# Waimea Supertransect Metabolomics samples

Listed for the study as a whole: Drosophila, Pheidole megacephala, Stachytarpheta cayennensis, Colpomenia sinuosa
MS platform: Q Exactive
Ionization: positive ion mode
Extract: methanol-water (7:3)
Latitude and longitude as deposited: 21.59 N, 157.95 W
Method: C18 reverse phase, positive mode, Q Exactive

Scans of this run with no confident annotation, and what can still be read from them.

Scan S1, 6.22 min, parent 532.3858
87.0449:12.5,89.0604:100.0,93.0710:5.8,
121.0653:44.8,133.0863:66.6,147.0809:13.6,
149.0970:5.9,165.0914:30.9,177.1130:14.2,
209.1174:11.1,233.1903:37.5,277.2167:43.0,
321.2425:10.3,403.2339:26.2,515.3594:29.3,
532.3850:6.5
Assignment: Likely CC(C)(C)CC(C)(C)c1ccc(OCCOCCOCCOCCOCCOCCOCCO)cc1 (C28H50O8, [M+NH4]+). Likely class: Benzene and substituted derivatives. Estimated probability 0.74.
Fragment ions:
  87.0449: C4H7O2+
  93.0710: C7H9+
  121.0653: C8H9O+
  147.0809: C10H11O+
  149.0970: C10H13O+
  165.0914: C10H13O2+
  209.1174: C12H17O3+
  233.1903: C16H25O+ (*CCOc1ccc(C(C)(C)CC(C)(C)C)cc1)
  277.2167: C18H29O2+ (*CCOCCOc1ccc(C(C)(C)CC(C)(C)C)cc1)
  403.2339: C20H35O8+ (*c1ccc(OCCOCCOCCOCCOCCOCCOCCO)cc1)
  515.3594: C28H51O8+ (NH3 lost)
  532.3850: C28H54NO8+ (precursor)
Possible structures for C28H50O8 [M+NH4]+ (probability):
  74% CC(C)(C)CC(C)(C)c1ccc(OCCOCCOCCOCCOCCOCCOCCO)cc1
  26% not listed

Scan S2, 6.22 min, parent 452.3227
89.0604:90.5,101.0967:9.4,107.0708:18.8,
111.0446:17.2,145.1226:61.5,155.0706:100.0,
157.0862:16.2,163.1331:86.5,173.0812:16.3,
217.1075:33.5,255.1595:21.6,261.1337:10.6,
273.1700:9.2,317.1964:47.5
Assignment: Likely Bis[2-(2-butoxyethoxy)ethyl] hexandioate, CCCCOCCOCCOC(=O)CCCCC(=O)OCCOCCOCCCC (C22H42O8, [M+NH4]+). Estimated probability 0.71.
Fragment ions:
  89.0604: C4H9O2+
  101.0967: C6H13O+ (*CCOCCCC)
  107.0708: C4H11O3+
  111.0446: C6H7O2+
  145.1226: C8H17O2+ (*CCOCCOCCCC)
  155.0706: C8H11O3+
  157.0862: C8H13O3+
  163.1331: C8H19O3+ (*OCCOCCOCCCC)
  173.0812: C8H13O4+
  217.1075: C10H17O5+
Possible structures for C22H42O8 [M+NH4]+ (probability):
  71% Bis[2-(2-butoxyethoxy)ethyl] hexandioate, CCCCOCCOCCOC(=O)CCCCC(=O)OCCOCCOCCCC
  3% bis[2-(2-butoxyethoxy)ethyl] 2-propylpropanedioate, CCCCOCCOCCOC(=O)C(CCC)C(=O)OCCOCCOCCCC
  26% not listed

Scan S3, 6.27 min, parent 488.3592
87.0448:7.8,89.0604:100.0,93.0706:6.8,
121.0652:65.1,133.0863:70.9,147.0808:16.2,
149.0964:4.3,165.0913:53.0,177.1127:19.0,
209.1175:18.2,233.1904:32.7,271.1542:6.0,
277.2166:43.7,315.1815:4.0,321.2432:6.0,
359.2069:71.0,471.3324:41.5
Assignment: Likely CC(C)(C)CC(C)(C)c1ccc(OCCOCCOCCOCCOCCOCCO)cc1 (C26H46O7, [M+NH4]+). Likely class: Benzene and substituted derivatives. Estimated probability 0.78.
Fragment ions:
  87.0448: C4H7O2+
  93.0706: C7H9+
  121.0652: C8H9O+
  147.0808: C10H11O+
  149.0964: C10H13O+
  165.0913: C10H13O2+
  209.1175: C12H17O3+
  233.1904: C16H25O+ (*CCOc1ccc(C(C)(C)CC(C)(C)C)cc1)
  271.1542: C14H23O5+
  315.1815: C16H27O6+
  359.2069: C18H31O7+ (*c1ccc(OCCOCCOCCOCCOCCOCCO)cc1)
  471.3324: C26H47O7+ (NH3 lost)
Possible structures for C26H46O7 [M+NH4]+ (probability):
  78% CC(C)(C)CC(C)(C)c1ccc(OCCOCCOCCOCCOCCOCCO)cc1
  22% not listed

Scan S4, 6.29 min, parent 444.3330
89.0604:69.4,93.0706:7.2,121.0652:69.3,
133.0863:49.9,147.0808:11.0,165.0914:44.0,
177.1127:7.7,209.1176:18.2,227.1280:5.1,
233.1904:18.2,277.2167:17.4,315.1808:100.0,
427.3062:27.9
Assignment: Likely CC(C)(C)CC(C)(C)c1ccc(OCCOCCOCCOCCOCCO)cc1 (C24H42O6, [M+NH4]+). Likely class: Benzene and substituted derivatives. Estimated probability 0.77.
Fragment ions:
  93.0706: C7H9+
  121.0652: C8H9O+
  147.0808: C10H11O+
  165.0914: C10H13O2+
  209.1176: C12H17O3+
  227.1280: C12H19O4+
  233.1904: C16H25O+ (*CCOc1ccc(C(C)(C)CC(C)(C)C)cc1)
  315.1808: C16H27O6+ (*c1ccc(OCCOCCOCCOCCOCCO)cc1)
  427.3062: C24H43O6+ (NH3 lost)
Possible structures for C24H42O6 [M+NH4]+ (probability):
  77% CC(C)(C)CC(C)(C)c1ccc(OCCOCCOCCOCCOCCO)cc1
  23% not listed

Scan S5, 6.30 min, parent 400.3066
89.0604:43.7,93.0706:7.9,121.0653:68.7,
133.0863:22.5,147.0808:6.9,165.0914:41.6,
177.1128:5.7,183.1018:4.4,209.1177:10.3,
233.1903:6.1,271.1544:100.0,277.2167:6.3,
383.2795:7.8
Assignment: Likely Triton X-45(n=4), CC(C)(C)CC(C)(C)c1ccc(OCCOCCOCCOCCO)cc1 (C22H38O5, [M+NH4]+). Likely class: Benzene and substituted derivatives. Estimated probability 0.79.
Fragment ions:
  93.0706: C7H9+
  121.0653: C8H9O+
  147.0808: C10H11O+
  165.0914: C10H13O2+
  183.1018: C10H15O3+
  209.1177: C12H17O3+
  271.1544: C14H23O5+ (*c1ccc(OCCOCCOCCOCCO)cc1)
  383.2795: C22H39O5+ (NH3 lost)
Possible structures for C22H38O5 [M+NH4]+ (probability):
  79% Triton X-45(n=4), CC(C)(C)CC(C)(C)c1ccc(OCCOCCOCCOCCO)cc1
  21% not listed

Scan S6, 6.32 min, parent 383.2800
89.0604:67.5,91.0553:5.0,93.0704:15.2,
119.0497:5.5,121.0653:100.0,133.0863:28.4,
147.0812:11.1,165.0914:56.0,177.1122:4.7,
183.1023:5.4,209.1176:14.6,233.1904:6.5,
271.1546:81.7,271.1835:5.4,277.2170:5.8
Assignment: Likely Triton X-45(n=4), CC(C)(C)CC(C)(C)c1ccc(OCCOCCOCCOCCO)cc1 (C22H38O5, [M+H]+). Likely class: Benzene and substituted derivatives. Estimated probability 0.76.
Fragment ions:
  91.0553: C7H7+
  93.0704: C7H9+
  119.0497: C8H7O+
  121.0653: C8H9O+
  147.0812: C10H11O+
  165.0914: C10H13O2+
  183.1023: C10H15O3+
  209.1176: C12H17O3+
  233.1904: C16H25O+ (*CCOc1ccc(C(C)(C)CC(C)(C)C)cc1)
  271.1546: C14H23O5+ (*c1ccc(OCCOCCOCCOCCO)cc1)
  277.2170: C18H29O2+ (*CCOCCOc1ccc(C(C)(C)CC(C)(C)C)cc1)
Possible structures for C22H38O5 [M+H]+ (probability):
  76% Triton X-45(n=4), CC(C)(C)CC(C)(C)c1ccc(OCCOCCOCCOCCO)cc1
  24% not listed

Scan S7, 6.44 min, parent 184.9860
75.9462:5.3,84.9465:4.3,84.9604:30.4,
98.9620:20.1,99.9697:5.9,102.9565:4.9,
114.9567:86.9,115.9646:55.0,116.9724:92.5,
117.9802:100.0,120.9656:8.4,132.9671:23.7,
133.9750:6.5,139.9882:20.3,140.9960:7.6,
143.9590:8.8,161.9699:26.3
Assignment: Reads as inorganic or metal-containing ion. Estimated probability 0.80.

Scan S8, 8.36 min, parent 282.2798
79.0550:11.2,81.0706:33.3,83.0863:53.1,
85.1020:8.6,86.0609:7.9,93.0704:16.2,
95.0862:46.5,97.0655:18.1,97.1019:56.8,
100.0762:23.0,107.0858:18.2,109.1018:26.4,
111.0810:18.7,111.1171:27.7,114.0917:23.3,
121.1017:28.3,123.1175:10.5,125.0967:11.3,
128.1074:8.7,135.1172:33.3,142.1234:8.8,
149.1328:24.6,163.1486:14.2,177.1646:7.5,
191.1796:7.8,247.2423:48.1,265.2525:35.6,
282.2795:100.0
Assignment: A weak lead: FA 18:1 amide, C18H35NO, [M+H]+. Estimated probability 0.52.
Fragment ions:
  79.0550: C6H7+
  81.0706: C6H9+
  83.0863: C6H11+
  85.1020: C6H13+
  86.0609: C4H8NO+
  93.0704: C7H9+
  95.0862: C7H11+
  97.0655: C6H9O+
  97.1019: C7H13+
  100.0762: C5H10NO+
  107.0858: C8H11+
  109.1018: C8H13+
  111.0810: C7H11O+
  111.1171: C8H15+
  114.0917: C6H12NO+
  121.1017: C9H13+
  123.1175: C9H15+
  125.0967: C8H13O+
  128.1074: C7H14NO+
  135.1172: C10H15+
  142.1234: C8H16NO+
  149.1328: C11H17+
  247.2423: C18H31+ (H2O + NH3 lost)
  265.2525: C18H33O+ (NH3 lost)
  282.2795: C18H36NO+ (precursor)

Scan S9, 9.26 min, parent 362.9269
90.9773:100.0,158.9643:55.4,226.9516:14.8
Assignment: Reads as salt cluster ion (C5H5O10Na6+). Estimated probability 0.94.

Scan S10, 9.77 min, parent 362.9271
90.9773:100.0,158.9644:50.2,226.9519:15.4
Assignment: Reads as salt cluster ion (C5H5O10Na6+). Estimated probability 0.94.

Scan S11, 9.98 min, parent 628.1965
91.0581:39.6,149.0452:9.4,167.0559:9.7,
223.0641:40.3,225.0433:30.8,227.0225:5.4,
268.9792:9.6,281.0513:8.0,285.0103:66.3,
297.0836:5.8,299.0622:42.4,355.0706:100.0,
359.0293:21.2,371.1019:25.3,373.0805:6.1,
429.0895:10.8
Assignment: Reads as siloxane background ion. Estimated probability 0.95.

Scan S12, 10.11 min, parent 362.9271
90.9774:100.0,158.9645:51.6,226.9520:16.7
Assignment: Reads as salt cluster ion (C5H5O10Na6+). Estimated probability 0.94.

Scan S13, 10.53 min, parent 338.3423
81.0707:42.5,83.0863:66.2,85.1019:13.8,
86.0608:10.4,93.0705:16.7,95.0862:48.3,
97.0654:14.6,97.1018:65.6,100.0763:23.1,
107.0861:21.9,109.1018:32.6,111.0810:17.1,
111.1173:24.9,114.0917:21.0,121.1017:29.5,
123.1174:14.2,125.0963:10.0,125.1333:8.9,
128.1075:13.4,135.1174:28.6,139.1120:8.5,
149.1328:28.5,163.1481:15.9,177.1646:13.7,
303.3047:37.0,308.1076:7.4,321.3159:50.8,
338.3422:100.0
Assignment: Ion C22H44NO+, likely [M+H]+ of C22H43NO; structure open. Likely class: Fatty Acyls. Estimated probability 0.98.
Fragment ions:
  81.0707: C6H9+
  83.0863: C6H11+
  85.1019: C6H13+
  86.0608: C4H8NO+
  93.0705: C7H9+
  95.0862: C7H11+
  97.0654: C6H9O+
  97.1018: C7H13+
  100.0763: C5H10NO+
  107.0861: C8H11+
  109.1018: C8H13+
  111.0810: C7H11O+
  111.1173: C8H15+
  114.0917: C6H12NO+
  121.1017: C9H13+
  123.1174: C9H15+
  125.0963: C8H13O+
  125.1333: C9H17+
  128.1075: C7H14NO+
  135.1174: C10H15+
  139.1120: C9H15O+
  149.1328: C11H17+
  163.1481: C12H19+
  177.1646: C13H21+
  303.3047: C22H39+ (H2O + NH3 lost)
  321.3159: C22H41O+ (NH3 lost)
  338.3422: C22H44NO+ (precursor)

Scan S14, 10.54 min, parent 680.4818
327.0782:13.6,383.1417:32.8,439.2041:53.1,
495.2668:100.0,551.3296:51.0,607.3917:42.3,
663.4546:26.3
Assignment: Likely Tris(2,4-di-tert-butylphenyl)phosphate, CC(C)(C)c1ccc(OP(=O)(Oc2ccc(C(C)(C)C)cc2C(C)(C)C)Oc2ccc(C(C)(C)C)cc2C(C)(C)C)c(C(C)(C)C)c1 (C42H63O4P, [M+NH4]+). Likely class: Organic phosphoric acids and derivatives. Estimated probability 0.84.
Fragment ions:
  327.0782: C18H16O4P+
  383.1417: C22H24O4P+
  439.2041: C26H32O4P+
  495.2668: C30H40O4P+
  551.3296: C34H48O4P+
  607.3917: C38H56O4P+ (C4H11N lost)
  663.4546: C42H64O4P+ (NH3 lost)
Possible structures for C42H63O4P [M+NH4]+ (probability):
  84% Tris(2,4-di-tert-butylphenyl)phosphate, CC(C)(C)c1ccc(OP(=O)(Oc2ccc(C(C)(C)C)cc2C(C)(C)C)Oc2ccc(C(C)(C)C)cc2C(C)(C)C)c(C(C)(C)C)c1
  16% not listed

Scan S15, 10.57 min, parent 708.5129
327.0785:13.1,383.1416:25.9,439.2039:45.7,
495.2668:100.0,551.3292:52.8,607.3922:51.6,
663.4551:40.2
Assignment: Losses from the precursor: C2H7N to 663.4551. Formula candidates: C44H71NO4P+ (87% of fragment height). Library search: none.

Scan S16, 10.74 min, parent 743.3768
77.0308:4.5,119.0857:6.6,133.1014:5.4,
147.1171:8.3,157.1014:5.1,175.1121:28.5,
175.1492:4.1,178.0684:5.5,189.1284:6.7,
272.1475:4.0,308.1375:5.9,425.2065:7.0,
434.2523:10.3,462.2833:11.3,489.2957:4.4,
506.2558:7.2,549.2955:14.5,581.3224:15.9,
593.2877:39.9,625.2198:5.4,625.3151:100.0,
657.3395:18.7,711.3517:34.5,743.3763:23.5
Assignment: Losses from the precursor: CH4O to 711.3517, C6H10O5 to 581.3224. Formula candidates: C39H55N2O12+ (91% of fragment height). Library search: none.

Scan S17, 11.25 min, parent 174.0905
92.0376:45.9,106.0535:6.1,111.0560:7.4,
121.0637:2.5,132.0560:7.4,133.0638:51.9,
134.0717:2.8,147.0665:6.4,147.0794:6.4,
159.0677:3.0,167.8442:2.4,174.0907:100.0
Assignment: Losses from the precursor: HCN to 147.0794. Formula: undetermined. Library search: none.

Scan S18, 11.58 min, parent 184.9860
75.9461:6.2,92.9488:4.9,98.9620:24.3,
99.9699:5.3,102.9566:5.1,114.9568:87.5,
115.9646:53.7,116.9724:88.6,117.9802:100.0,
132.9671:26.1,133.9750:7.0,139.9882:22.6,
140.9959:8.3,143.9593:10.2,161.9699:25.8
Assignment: Reads as inorganic or metal-containing ion. Estimated probability 0.80.

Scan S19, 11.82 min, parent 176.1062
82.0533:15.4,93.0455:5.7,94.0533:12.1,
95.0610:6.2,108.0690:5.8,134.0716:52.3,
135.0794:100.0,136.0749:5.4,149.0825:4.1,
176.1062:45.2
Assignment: Formula: undetermined. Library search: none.
